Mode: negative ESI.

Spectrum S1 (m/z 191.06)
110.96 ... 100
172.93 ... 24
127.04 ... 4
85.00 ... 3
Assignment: Tentative composition C7H11O6-. A better scan would help confirm this. The spectrum may be mixed. Eluted at 1276 s. CE 35.

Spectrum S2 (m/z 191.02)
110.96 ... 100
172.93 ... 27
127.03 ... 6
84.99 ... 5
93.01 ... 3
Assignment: Tentative composition C6H7O7-. A better scan would help confirm this. The spectrum may be mixed. Eluted at 1278 s. CE 35.

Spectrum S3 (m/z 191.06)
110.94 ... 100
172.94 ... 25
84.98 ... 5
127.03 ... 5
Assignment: Tentative composition C7H11O6-. A better scan would help confirm this. The spectrum may be mixed. Eluted at 1279 s. CE 35.

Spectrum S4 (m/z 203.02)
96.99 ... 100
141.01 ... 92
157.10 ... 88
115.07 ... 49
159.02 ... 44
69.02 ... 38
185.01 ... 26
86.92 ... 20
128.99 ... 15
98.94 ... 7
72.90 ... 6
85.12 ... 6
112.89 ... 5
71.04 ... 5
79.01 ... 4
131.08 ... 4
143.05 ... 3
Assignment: Tentative composition C7H7O7-. The call may need more than this one scan. The spectrum may be mixed. Eluted at 1279 s. CE 35.

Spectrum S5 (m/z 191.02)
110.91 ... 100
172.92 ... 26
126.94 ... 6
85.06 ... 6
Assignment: Tentative composition C6H7O7-. A better scan would help confirm this. The spectrum may be mixed. Eluted at 1281 s. CE 35.

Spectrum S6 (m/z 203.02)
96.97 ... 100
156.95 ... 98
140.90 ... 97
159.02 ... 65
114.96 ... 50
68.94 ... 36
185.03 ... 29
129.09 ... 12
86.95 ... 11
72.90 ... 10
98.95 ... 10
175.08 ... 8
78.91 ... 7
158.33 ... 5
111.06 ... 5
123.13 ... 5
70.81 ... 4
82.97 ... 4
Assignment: Tentative composition C7H7O7-. The call may need more than this one scan. The spectrum may be mixed. Eluted at 1283 s. CE 35.

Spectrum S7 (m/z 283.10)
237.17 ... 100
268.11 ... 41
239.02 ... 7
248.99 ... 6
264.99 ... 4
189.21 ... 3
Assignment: Tentative composition C10H19O9-. The call may need more than this one scan. Eluted at 1289 s. CE 35.

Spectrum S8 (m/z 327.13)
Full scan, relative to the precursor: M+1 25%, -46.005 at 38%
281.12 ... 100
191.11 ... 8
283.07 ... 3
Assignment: Tentative composition C12H23O10-. A better scan would help confirm this. (p = 0.78). Eluted at 1290 s. CE 35.

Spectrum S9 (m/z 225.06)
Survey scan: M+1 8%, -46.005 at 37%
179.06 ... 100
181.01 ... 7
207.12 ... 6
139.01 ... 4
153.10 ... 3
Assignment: Ion formula C7H13O8-; adduct and structure open. A better scan would help confirm this. Eluted at 1298 s. CE 35.

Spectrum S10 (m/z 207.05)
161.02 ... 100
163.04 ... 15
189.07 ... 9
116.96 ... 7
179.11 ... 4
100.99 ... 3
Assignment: Ion formula C7H11O7-; adduct and structure open. A better scan would help confirm this. The spectrum may be mixed. Eluted at 1299 s. CE 35.

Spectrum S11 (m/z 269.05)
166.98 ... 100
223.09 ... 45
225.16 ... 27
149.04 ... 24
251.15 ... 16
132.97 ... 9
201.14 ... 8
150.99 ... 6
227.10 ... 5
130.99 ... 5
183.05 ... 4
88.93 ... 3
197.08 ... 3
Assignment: Tentative composition C15H9O5-. The call may need more than this one scan. The spectrum may be mixed. Eluted at 1303 s. CE 35.

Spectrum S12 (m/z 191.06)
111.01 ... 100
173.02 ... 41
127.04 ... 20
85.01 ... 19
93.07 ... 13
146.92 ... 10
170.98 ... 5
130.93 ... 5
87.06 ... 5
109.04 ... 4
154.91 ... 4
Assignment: Tentative composition C7H11O6-. A better scan would help confirm this. The spectrum may be mixed. Eluted at 1305 s. CE 35.

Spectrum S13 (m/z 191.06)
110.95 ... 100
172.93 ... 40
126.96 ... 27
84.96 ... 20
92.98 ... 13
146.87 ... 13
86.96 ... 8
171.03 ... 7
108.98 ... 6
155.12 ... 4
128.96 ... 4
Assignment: Tentative composition C7H11O6-. A better scan would help confirm this. The spectrum may be mixed. Eluted at 1308 s. CE 35.

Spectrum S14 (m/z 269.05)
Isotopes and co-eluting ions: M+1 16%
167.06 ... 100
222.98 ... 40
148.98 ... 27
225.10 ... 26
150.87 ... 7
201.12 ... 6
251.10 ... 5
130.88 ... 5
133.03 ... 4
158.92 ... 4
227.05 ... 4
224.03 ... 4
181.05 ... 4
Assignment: Tentative composition C15H9O5-. The call may need more than this one scan. Eluted at 1309 s. CE 35.

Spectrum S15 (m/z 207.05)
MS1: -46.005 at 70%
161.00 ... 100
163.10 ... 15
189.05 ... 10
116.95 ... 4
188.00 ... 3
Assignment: Ion formula C7H11O7-; adduct and structure open. A better scan would help confirm this. Eluted at 1309 s. CE 35.

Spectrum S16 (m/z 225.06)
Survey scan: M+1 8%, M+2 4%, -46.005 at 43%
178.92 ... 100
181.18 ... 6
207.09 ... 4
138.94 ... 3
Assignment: Tentative composition C7H13O8-. A better scan would help confirm this. Eluted at 1326 s. CE 35.

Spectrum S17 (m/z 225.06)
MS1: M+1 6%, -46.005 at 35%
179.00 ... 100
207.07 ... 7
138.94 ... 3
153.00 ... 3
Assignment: Ion formula C7H13O8-; adduct and structure open. A better scan would help confirm this. Eluted at 1332 s. CE 35.

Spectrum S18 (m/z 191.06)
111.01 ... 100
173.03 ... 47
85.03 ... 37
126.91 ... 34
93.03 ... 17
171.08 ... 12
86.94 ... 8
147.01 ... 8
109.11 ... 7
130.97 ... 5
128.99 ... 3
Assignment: Tentative composition C7H11O6-. A better scan would help confirm this. The spectrum may be mixed. Eluted at 1332 s. CE 35.

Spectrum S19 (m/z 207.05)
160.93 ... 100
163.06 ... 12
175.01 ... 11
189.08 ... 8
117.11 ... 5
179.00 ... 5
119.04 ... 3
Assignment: Tentative composition C7H11O7-. Another ion of the same compound would help confirm this. The spectrum may be mixed. Eluted at 1333 s. CE 35.

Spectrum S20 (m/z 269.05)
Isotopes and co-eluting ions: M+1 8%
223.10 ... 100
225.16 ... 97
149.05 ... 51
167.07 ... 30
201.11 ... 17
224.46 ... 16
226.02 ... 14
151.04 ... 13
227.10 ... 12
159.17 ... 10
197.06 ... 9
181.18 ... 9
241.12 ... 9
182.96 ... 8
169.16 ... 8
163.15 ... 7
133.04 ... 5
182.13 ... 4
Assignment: Tentative composition C15H9O5-. A better scan would help confirm this. Eluted at 1335 s. CE 35.

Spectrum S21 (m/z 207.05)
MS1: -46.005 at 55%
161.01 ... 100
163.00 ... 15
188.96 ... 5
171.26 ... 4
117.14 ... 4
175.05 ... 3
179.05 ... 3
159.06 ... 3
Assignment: Ion formula C7H11O7-; adduct and structure open. A better scan would help confirm this. Eluted at 1336 s. CE 35.

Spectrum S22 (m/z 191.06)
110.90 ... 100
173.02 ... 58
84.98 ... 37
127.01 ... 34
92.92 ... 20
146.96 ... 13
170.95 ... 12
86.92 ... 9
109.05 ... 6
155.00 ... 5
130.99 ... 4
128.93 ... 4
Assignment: Tentative composition C7H11O6-. A better scan would help confirm this. The spectrum may be mixed. Eluted at 1338 s. CE 35.

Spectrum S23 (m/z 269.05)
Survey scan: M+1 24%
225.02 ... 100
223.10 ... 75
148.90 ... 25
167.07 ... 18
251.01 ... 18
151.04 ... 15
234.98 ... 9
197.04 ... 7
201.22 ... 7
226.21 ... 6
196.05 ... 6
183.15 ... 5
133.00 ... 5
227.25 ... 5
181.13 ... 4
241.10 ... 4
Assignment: Tentative composition C15H9O5-. A better scan would help confirm this. Eluted at 1340 s. CE 35.

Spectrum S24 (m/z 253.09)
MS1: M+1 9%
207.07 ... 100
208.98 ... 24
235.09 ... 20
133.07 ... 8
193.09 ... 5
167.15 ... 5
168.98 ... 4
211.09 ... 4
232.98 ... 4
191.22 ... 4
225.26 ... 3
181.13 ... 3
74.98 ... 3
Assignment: Tentative composition C9H17O8-. A better scan would help confirm this. Eluted at 1353 s. CE 35.

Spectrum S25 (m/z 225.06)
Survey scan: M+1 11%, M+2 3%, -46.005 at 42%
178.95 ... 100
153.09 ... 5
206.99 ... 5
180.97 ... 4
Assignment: Tentative composition C7H13O8-. A better scan would help confirm this. Eluted at 1356 s. CE 35.

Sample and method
Listed for the study as a whole: Petroselinum crispum, blank sample
MS platform: LTQ-FT (Thermo Fisher Scientific)
This injection: treatment: greenhouse grown, 15N labeled; organism: Petroselinum crispum; tissue: shoot; cultivar: Paramount
Title: LC-MS analysis of parsley
Repository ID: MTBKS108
